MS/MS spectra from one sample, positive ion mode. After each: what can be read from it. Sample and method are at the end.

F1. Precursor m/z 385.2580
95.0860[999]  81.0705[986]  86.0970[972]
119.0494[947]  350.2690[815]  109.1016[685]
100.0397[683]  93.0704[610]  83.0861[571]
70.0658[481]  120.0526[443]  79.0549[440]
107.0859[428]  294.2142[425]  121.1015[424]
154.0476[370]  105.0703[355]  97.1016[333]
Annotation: Small ions: 121.1015 C9H13+, 109.1016 C8H13+, 107.0859 C8H11+, 105.0703 C8H9+, 100.0397 C4H6NO2+, 97.1016 C7H13+, 95.0860 C7H11+, 93.0704 C7H9+, 86.0970 C5H12N+, 83.0861 C6H11+, 81.0705 C6H9+, 79.0549 C6H7+, 70.0658 C4H8N+. No formula scored well. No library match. Retention time: 621 s.

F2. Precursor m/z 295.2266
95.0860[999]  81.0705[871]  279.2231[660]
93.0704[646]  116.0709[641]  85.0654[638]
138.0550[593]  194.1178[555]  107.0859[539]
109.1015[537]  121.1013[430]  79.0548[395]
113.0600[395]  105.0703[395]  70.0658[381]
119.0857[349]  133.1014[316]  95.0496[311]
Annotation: Small ions: 133.1014 C10H13+, 121.1013 C9H13+, 119.0857 C9H11+, 113.0600 C6H9O2+, 109.1015 C8H13+, 107.0859 C8H11+, 105.0703 C8H9+, 95.0860 C7H11+, 95.0496 C6H7O+, 93.0704 C7H9+, 85.0654 C5H9O+, 81.0705 C6H9+, 79.0548 C6H7+, 70.0658 C4H8N+. No formula scored well. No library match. Retention time: 622 s.

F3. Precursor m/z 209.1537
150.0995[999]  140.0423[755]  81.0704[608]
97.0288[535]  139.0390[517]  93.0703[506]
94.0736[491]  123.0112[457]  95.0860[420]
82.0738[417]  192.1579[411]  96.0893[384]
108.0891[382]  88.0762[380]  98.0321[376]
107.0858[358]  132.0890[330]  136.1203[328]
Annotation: Small ions: 107.0858 C8H11+, 97.0288 C5H5O2+, 95.0860 C7H11+, 93.0703 C7H9+, 81.0704 C6H9+. No formula scored well. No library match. Retention time: 624 s.

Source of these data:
Species: Streptomyces clavuligerus
MS platform: Q Exactive
Sample metadata: genotype: nocE overexpression; extract: methanol
Study: Comparative genomics metabolomics analysis of Streptomyces species
